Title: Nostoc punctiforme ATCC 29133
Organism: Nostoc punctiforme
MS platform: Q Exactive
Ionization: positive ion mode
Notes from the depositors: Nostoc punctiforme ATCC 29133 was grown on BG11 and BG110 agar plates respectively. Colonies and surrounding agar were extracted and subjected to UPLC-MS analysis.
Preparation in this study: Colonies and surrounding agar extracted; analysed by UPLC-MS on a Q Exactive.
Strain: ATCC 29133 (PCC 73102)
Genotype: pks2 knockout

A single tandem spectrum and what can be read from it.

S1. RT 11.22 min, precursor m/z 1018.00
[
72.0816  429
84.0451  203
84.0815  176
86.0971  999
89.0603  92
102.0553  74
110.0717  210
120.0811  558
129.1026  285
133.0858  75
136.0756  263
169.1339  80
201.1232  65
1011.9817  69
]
By mass alone: 169.1339 C9H17N2O+, 110.0717 C5H8N3+, 102.0553 C4H8NO2+, 89.0603 C4H9O2+, 86.0971 C5H12N+, 84.0815 C5H10N+, 84.0451 C4H6NO+, 72.0816 C4H10N+. Possible markers: 110.0717 (histidine immonium), 86.0971 (leucine or isoleucine immonium), 84.0815 (lysine or pipecolate immonium). No confident formula. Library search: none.
